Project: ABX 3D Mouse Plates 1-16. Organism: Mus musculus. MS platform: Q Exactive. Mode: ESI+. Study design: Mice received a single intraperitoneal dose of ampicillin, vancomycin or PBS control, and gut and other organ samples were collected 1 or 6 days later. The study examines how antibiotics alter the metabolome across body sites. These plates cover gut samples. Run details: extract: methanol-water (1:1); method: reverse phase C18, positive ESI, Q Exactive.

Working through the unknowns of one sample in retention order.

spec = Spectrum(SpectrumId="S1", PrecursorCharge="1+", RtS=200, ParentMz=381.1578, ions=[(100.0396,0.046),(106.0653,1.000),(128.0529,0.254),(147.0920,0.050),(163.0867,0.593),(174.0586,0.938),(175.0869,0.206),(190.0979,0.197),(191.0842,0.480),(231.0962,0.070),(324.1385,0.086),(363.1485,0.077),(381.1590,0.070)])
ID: Tentative composition C20H21N4O4+. This ion alone may not settle the call. (p = 0.70).
Peak formulas, by exact mass: 381.1590 = C20H21N4O4+ precursor; 190.0979 = C10H12N3O+ (loss of C10H9NO3); 175.0869 = C10H11N2O+; 163.0867 = C9H11N2O+; 147.0920 = C9H11N2+; 106.0653 = C7H8N+; 100.0396 = C4H6NO2+

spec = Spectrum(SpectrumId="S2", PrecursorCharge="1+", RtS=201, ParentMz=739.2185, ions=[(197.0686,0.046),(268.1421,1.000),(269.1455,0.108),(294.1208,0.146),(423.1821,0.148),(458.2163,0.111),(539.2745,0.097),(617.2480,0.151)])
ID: Ion C32H40N6NaO9S2+, likely [M+Na]+ of C32H40N6O9S2; structure open. Class: Carboxylic acids and derivatives. This ion alone may not settle the call. (p = 0.77).
Peak formulas, by exact mass: 268.1421 = C14H19N3NaO+; 197.0686 = C10H10N2NaO+

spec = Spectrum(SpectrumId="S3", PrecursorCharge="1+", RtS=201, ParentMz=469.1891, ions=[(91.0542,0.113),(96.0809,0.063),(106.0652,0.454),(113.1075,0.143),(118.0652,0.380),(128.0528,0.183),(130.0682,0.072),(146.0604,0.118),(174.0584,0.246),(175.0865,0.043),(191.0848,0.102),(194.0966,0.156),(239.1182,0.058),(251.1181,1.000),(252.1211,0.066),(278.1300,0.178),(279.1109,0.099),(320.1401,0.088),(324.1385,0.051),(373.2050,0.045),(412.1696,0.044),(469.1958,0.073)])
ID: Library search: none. Formula: undetermined. Small ions: 118.0652 C8H8N+, 113.1075 C6H13N2+, 106.0652 C7H8N+, 96.0809 C6H10N+, 91.0542 C7H7+.
